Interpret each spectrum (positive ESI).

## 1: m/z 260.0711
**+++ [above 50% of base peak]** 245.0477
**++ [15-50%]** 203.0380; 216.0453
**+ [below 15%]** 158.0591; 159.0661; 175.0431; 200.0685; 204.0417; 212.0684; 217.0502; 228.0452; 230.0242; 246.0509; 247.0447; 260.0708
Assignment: C14H14NO2S+; most likely C14H13NO2S as [M+H]+. No structure assigned. (p = 0.88). tR 5.9 min.
Peak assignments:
  m/z 200.0685 C12H10NO2+ (C2H4S lost)
  m/z 212.0684 C13H10NO2+ (CH4S lost)
  m/z 216.0453 C12H10NOS+ (C2H4O lost)
  m/z 228.0452 C13H10NOS+ (CH4O lost)
  m/z 230.0242 C12H8NO2S+ (C2H6 lost)
  m/z 260.0708 precursor

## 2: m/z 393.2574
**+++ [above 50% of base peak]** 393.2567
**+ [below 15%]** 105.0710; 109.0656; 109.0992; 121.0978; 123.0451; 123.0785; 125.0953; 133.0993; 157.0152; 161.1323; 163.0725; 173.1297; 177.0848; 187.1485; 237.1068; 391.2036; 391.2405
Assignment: Best ion formula, uncertain: C21H38NaO5+. This scan alone may not settle the call. (p = 0.77). tR 6.3 min.
Peak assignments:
  m/z 105.0710 C8H9+
  m/z 109.0656 C7H9O+
  m/z 123.0451 C7H7O2+
  m/z 125.0953 C8H13O+
  m/z 161.1323 C12H17+
  m/z 187.1485 C14H19+
  m/z 237.1068 C11H18NaO4+ (C10H20O lost)
  m/z 393.2567 precursor

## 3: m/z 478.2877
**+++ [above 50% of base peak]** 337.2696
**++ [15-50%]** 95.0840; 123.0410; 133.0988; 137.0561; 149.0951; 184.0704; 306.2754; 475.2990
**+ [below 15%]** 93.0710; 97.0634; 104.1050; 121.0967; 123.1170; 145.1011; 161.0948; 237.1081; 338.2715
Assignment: Best ion formula, uncertain: C23H45NO7P+. Likely class: Glycerophospholipids. (p = 0.76). tR 6.4 min.
Peak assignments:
  m/z 93.0710 C7H9+
  m/z 95.0840 C7H11+
  m/z 97.0634 C6H9O+
  m/z 104.1050 C5H14NO+
  m/z 123.1170 C9H15+
  m/z 133.0988 C10H13+
  m/z 145.1011 C11H13+
  m/z 149.0951 C10H13O+
  m/z 161.0948 C11H13O+
  m/z 184.0704 C5H15NO4P+
  m/z 237.1081 C13H17O4+
  m/z 306.2754 C20H36NO+ (C3H9O6P lost)
  m/z 337.2696 C21H37O3+ (C2H8NO4P lost)

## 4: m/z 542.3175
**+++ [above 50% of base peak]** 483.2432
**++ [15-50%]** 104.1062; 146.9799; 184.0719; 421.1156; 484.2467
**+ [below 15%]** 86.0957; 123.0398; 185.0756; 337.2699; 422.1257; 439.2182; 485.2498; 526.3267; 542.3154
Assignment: C26H50NNaO7P+; most likely C26H50NO7P as [M+Na]+. No structure assigned. Likely class: Glycerophospholipids. (p = 0.95). tR 6.4 min.
Peak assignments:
  m/z 86.0957 C5H12N+
  m/z 104.1062 C5H14NO+
  m/z 146.9799 C2H5NaO4P+
  m/z 483.2432 C23H41NaO7P+ (C3H9N lost)
  m/z 542.3154 precursor

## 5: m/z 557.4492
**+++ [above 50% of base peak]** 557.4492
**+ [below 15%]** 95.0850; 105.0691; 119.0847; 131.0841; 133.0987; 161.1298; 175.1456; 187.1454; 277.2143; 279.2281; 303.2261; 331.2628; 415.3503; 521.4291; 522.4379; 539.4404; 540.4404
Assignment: Best ion formula, uncertain: C36H61O4+. This scan alone may not settle the call. (p = 0.88). tR 6.6 min.
Peak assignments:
  m/z 95.0850 C7H11+
  m/z 105.0691 C8H9+
  m/z 119.0847 C9H11+
  m/z 131.0841 C10H11+
  m/z 133.0987 C10H13+
  m/z 161.1298 C12H17+
  m/z 175.1456 C13H19+
  m/z 187.1454 C14H19+
  m/z 277.2143 C18H29O2+
  m/z 279.2281 C18H31O2+
  m/z 331.2628 C22H35O2+
  m/z 415.3503 C28H47O2+ (C8H14O2 lost)
  m/z 521.4291 C36H57O2+ (2 H2O lost)
  m/z 539.4404 C36H59O3+ (H2O lost)
  m/z 557.4492 precursor

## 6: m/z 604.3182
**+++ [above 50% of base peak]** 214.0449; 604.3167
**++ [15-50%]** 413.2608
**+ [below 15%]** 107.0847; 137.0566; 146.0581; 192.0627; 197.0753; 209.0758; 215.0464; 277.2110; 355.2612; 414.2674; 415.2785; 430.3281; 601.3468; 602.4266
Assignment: C34H47NNaO7+; most likely C34H47NO7 as [M+Na]+. No structure assigned. This ion alone may not settle the call. (p = 0.80). tR 6.2 min.
Peak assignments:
  m/z 137.0566 C6H10NaO2+
  m/z 214.0449 C10H9NNaO3+
  m/z 277.2110 C16H30NaO2+
  m/z 413.2608 C24H38NaO4+ (C10H9NO3 lost)
  m/z 604.3167 precursor

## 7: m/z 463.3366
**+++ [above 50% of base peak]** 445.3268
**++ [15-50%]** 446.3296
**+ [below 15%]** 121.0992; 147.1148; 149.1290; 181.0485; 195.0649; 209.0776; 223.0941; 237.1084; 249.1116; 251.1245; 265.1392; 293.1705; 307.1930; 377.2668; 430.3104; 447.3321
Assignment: Ion formula C28H47O5+; adduct and structure open. This scan alone may not settle the call. (p = 0.94). tR 6.3 min.
Candidates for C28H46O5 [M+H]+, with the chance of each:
  CC(CCC(=O)OCC=CCO)C1CCC2C3CCC4CC(O)CCC4(C)C3CC(O)C12C 5%
  Hippuristanol, CC1CC2(OC3CC4C5CCC6CC(O)CCC6(C)C5C(O)CC4(C)C3C2(C)O)OC1(C)C 3%
  CC(CCC(=O)OCC=CCO)C1CCC2C3C(O)CC4CC(O)CCC4(C)C3CCC12C 3%
  something else 89%
Peak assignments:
  m/z 121.0992 C9H13+
  m/z 181.0485 C9H9O4+
  m/z 195.0649 C10H11O4+
  m/z 209.0776 C11H13O4+
  m/z 223.0941 C12H15O4+
  m/z 237.1084 C13H17O4+
  m/z 249.1116 C14H17O4+
  m/z 251.1245 C14H19O4+
  m/z 265.1392 C15H21O4+ (C13H26O lost)
  m/z 293.1705 C17H25O4+ (C11H22O lost)
  m/z 377.2668 C23H37O4+ (C5H10O lost)
  m/z 445.3268 C28H45O4+ (H2O lost)

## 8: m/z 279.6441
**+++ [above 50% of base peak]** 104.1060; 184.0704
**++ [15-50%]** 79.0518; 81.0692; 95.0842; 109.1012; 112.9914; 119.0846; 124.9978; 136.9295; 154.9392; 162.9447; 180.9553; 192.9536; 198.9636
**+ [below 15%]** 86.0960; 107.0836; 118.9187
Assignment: No confident match or formula. tR 6.4 min.

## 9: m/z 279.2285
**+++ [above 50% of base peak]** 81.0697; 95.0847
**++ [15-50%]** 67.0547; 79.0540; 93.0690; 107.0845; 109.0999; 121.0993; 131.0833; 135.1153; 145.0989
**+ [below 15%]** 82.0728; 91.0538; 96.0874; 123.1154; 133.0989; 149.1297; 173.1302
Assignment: Ion formula C18H31O2+; adduct and structure open. Likely class: Fatty Acyls. This scan alone may not settle the call. (p = 0.98). tR 6.6 min.
Peak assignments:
  m/z 67.0547 C5H7+
  m/z 79.0540 C6H7+
  m/z 81.0697 C6H9+ (C12H22O2 lost)
  m/z 91.0538 C7H7+ (C11H24O2 lost)
  m/z 93.0690 C7H9+ (C11H22O2 lost)
  m/z 95.0847 C7H11+ (C11H20O2 lost)
  m/z 107.0845 C8H11+ (C10H20O2 lost)
  m/z 109.0999 C8H13+ (C10H18O2 lost)
  m/z 121.0993 C9H13+ (C9H18O2 lost)
  m/z 123.1154 C9H15+ (C9H16O2 lost)
  m/z 131.0833 C10H11+ (C8H20O2 lost)
  m/z 133.0989 C10H13+ (C8H18O2 lost)
  m/z 135.1153 C10H15+ (C8H16O2 lost)
  m/z 145.0989 C11H13+ (C7H18O2 lost)
  m/z 149.1297 C11H17+ (C7H14O2 lost)

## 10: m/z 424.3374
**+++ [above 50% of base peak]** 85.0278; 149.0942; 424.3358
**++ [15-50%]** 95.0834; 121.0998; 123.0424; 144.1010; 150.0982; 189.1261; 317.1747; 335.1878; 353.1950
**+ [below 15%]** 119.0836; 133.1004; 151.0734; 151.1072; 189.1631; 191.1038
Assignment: Ion formula C25H46NO4+; adduct and structure open. Likely class: Fatty Acyls. This scan alone may not settle the call. (p = 0.90). tR 6.6 min.
Peak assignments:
  m/z 85.0278 C4H5O2+
  m/z 95.0834 C7H11+
  m/z 119.0836 C9H11+
  m/z 121.0998 C9H13+
  m/z 123.0424 C7H7O2+
  m/z 133.1004 C10H13+
  m/z 144.1010 C7H14NO2+
  m/z 149.0942 C10H13O+
  m/z 151.0734 C9H11O2+
  m/z 189.1261 C13H17O+
  m/z 189.1631 C14H21+
  m/z 191.1038 C12H15O2+
  m/z 424.3358 precursor

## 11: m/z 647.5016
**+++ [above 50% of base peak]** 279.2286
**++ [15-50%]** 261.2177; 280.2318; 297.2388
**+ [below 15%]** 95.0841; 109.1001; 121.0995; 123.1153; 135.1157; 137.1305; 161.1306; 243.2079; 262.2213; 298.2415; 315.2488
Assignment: Best ion formula, uncertain: C36H71O9+. This scan alone may not settle the call. (p = 0.68). tR 6.1 min.
Candidates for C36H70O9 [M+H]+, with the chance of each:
  O=C(O)CCCCCCCC(O)C(O)CCCCCCCCOC(=O)CCCCCCCC(O)C(O)CCCCCCCCO 10%
  something else 90%
Peak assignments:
  m/z 95.0841 C7H11+
  m/z 109.1001 C8H13+
  m/z 123.1153 C9H15+
  m/z 137.1305 C10H17+
  m/z 243.2079 C18H27+
  m/z 261.2177 C18H29O+
  m/z 279.2286 C18H31O2+
  m/z 297.2388 C18H33O3+

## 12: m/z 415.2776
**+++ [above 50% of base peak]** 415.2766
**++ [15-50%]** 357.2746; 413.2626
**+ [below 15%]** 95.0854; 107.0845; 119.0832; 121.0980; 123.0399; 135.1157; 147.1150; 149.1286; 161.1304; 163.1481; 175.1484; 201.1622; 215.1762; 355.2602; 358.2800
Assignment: Ion formula C24H40NaO4+; adduct and structure open. Likely class: Steroids and steroid derivatives. This scan alone may not settle the call. (p = 0.97). tR 6.1 min.
Peak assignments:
  m/z 95.0854 C7H11+
  m/z 107.0845 C8H11+
  m/z 123.0399 C5H8NaO2+
  m/z 135.1157 C10H15+
  m/z 163.1481 C12H19+
  m/z 175.1484 C13H19+
  m/z 415.2766 precursor

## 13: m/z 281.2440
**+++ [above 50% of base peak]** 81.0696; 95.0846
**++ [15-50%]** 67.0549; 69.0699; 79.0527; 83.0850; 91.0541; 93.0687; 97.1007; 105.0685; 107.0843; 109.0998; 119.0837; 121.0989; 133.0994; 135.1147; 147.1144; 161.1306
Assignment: Tentatively the lipid FA 18:1;O (C18H34O3, [M+H-H2O]+). (p = 0.56). tR 6.7 min.
Peak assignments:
  m/z 67.0549 C5H7+
  m/z 69.0699 C5H9+
  m/z 79.0527 C6H7+
  m/z 81.0696 C6H9+
  m/z 83.0850 C6H11+ (C12H22O2 lost)
  m/z 91.0541 C7H7+ (C11H26O2 lost)
  m/z 93.0687 C7H9+ (C11H24O2 lost)
  m/z 95.0846 C7H11+ (C11H22O2 lost)
  m/z 97.1007 C7H13+ (C11H20O2 lost)
  m/z 105.0685 C8H9+ (C10H24O2 lost)
  m/z 107.0843 C8H11+ (C10H22O2 lost)
  m/z 109.0998 C8H13+ (C10H20O2 lost)
  m/z 119.0837 C9H11+ (C9H22O2 lost)
  m/z 121.0989 C9H13+ (C9H20O2 lost)
  m/z 133.0994 C10H13+ (C8H20O2 lost)
  m/z 135.1147 C10H15+ (C8H18O2 lost)
  m/z 147.1144 C11H15+ (C7H18O2 lost)

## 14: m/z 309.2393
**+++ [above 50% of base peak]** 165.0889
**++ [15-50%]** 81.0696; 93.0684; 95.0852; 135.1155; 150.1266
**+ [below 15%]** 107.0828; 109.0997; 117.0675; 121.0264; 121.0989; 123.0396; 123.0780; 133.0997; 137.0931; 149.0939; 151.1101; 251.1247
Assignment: Best ion formula, uncertain: C19H33O3+. (p = 0.79). tR 6.5 min.
Peak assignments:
  m/z 81.0696 C6H9+
  m/z 93.0684 C7H9+
  m/z 95.0852 C7H11+
  m/z 109.0997 C8H13+
  m/z 117.0675 C9H9+ (C10H24O3 lost)
  m/z 121.0264 C7H5O2+ (C12H28O lost)
  m/z 121.0989 C9H13+ (C10H20O3 lost)
  m/z 123.0780 C8H11O+ (C11H22O2 lost)
  m/z 133.0997 C10H13+ (C9H20O3 lost)
  m/z 135.1155 C10H15+ (C9H18O3 lost)
  m/z 149.0939 C10H13O+ (C9H20O2 lost)
  m/z 151.1101 C10H15O+ (C9H18O2 lost)
  m/z 165.0889 C10H13O2+ (C9H20O lost)

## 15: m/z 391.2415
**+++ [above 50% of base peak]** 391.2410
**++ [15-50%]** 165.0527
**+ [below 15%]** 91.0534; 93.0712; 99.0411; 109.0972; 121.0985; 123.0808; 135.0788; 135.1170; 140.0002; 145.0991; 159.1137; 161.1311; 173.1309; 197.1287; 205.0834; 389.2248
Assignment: C21H36NaO5+; most likely C21H36O5 as [M+Na]+. No structure assigned. Likely class: Prenol lipids. This scan alone may not settle the call. (p = 0.76). tR 6.4 min.
Candidates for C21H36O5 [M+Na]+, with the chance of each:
  Beta-Cortol, CC12CCC(O)CC1CCC1C2C(O)CC2(C)C1CCC2(O)C(O)CO 12%
  COC(=O)C=C(C)CCC1(O)C(C)CCC2C(C)(C)C(O)C(O)CC21C 4%
  something else 84%
Peak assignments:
  m/z 91.0534 C7H7+
  m/z 93.0712 C7H9+
  m/z 99.0411 C3H8NaO2+
  m/z 123.0808 C8H11O+
  m/z 135.1170 C10H15+
  m/z 161.1311 C12H17+
  m/z 391.2410 precursor

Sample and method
Sample origin: Mus musculus
MS platform: maXis
Preparation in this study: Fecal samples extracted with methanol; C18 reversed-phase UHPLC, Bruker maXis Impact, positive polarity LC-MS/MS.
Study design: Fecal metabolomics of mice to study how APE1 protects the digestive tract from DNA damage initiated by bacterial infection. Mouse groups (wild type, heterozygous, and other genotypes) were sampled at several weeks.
Material: feces
Method: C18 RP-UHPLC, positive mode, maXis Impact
Extract: methanol
Study: SEED Mouse Fecal
MassIVE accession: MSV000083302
